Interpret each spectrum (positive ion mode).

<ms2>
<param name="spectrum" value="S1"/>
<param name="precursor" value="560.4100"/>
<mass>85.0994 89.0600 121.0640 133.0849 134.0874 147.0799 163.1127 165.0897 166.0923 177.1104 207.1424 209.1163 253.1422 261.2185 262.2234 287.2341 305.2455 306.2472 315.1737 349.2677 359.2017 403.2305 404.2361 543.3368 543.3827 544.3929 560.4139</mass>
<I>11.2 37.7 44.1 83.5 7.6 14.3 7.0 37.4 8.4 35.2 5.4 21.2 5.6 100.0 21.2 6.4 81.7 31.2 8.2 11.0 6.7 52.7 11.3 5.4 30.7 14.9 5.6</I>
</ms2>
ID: Losses from the precursor: NH3 to 543.3827. Fragments with one fitting formula: 89.0600 C4H9O2+. Possible markers: 89.0600 (polyethylene glycol unit). Observed at 473 s.

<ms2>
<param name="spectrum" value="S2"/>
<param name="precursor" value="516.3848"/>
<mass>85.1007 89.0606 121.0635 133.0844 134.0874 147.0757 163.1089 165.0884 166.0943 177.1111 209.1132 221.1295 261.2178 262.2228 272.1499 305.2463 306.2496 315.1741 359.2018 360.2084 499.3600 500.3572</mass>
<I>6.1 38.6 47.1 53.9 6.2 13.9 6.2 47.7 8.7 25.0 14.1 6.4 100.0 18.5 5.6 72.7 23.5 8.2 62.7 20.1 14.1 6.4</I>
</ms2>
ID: Fragments with one fitting formula: 147.0757 C5H11N2O3+, 85.1007 C6H13+. Observed at 474 s.

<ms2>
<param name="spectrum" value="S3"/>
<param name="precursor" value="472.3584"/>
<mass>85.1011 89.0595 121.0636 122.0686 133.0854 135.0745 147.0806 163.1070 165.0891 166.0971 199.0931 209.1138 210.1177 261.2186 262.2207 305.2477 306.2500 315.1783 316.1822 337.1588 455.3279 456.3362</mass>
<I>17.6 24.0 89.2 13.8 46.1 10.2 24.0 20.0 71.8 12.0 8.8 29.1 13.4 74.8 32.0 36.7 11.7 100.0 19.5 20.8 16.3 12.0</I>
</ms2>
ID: Fragments with one fitting formula: 166.0971 C8H12N3O+, 163.1070 C6H15N2O3+, 133.0854 C6H13O3+, 89.0595 C4H9O2+, 85.1011 C6H13+. Possible markers: 133.0854 (polyethylene glycol unit), 89.0595 (polyethylene glycol unit). Observed at 474 s.

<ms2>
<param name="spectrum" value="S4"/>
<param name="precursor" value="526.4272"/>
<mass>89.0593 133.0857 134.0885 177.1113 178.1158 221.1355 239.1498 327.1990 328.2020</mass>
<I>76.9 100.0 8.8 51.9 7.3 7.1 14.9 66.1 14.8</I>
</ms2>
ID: Fragments with one fitting formula: 133.0857 C6H13O3+, 89.0593 C4H9O2+. Possible markers: 133.0857 (polyethylene glycol unit), 89.0593 (polyethylene glycol unit). Observed at 488 s.

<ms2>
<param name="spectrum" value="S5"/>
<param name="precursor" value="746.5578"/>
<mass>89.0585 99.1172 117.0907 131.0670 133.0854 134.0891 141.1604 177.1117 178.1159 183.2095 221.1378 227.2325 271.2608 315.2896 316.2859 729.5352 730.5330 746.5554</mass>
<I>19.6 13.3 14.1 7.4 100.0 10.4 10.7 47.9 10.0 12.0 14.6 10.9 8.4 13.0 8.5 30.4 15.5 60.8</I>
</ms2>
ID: Fragments with one fitting formula: 133.0854 C6H13O3+, 117.0907 C6H13O2+, 99.1172 C7H15+. Possible markers: 133.0854 (polyethylene glycol unit). Observed at 489 s.

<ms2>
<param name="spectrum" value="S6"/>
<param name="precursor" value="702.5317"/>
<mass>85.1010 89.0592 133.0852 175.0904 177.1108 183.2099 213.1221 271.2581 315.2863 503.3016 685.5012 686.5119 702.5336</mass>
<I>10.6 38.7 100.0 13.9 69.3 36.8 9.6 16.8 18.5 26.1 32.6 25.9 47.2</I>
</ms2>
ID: Fragments with one fitting formula: 89.0592 C4H9O2+, 85.1010 C6H13+. Possible markers: 89.0592 (polyethylene glycol unit). Observed at 490 s.

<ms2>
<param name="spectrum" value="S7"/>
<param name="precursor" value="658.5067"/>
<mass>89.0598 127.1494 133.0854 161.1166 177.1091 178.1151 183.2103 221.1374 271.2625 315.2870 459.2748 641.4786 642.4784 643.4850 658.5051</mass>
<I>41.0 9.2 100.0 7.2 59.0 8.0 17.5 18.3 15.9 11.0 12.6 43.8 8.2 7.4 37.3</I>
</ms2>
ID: [M+NH4]+ of C33H68O11; a weak lead is C13-Alcohol-10-ethoxylate, CCCCCCCCCCCCCOCCOCCOCCOCCOCCOCCOCCOCCOCCOCCO or something close to it. Class: Organooxygen compounds. Confidence 0.52. Observed at 491 s.
Ranked candidates for C33H68O11 [M+NH4]+: 0.40 C13-Alcohol-10-ethoxylate, CCCCCCCCCCCCCOCCOCCOCCOCCOCCOCCOCCOCCOCCOCCO; 0.07 CC(C)CCCCCCCCCCOCCOCCOCCOCCOCCOCCOCCOCCOCCOCCO; 0.53 not listed
Peak assignments: m/z 89.0598 C4H9O2+; m/z 133.0854 C6H13O3+; m/z 161.1166 C8H17O3+; m/z 183.2103 C13H27+; m/z 221.1374 C10H21O5+; m/z 271.2625 C17H35O2+; m/z 642.4784 C32H68NO11+ (loss of CH4); m/z 658.5051 C33H72NO11+ (precursor)

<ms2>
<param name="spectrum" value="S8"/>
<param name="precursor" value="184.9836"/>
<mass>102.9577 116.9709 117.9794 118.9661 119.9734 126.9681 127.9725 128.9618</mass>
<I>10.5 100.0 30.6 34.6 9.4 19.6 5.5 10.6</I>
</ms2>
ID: Reads as inorganic or metal-containing ion. Confidence 0.80. Observed at 666 s.

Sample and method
Source given for the study: food fermentation metagenome
Mass spectrometer: maXis
Preparation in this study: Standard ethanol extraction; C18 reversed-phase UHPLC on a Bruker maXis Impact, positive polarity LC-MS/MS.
Study design: Untargeted metabolomics of a wide range of commercial cheeses from the Global FoodOmics project, extracted with ethanol. The design compares cheese types and styles, with blanks and standards as controls.
Material: natural cheese
Method: C18 RP-UHPLC, positive, maXis Impact
Extract: ethanol
Food category: Cheese_goat_semi_hard_or_soft
Data set: GFOP - Food - Plate7 cheese
Repository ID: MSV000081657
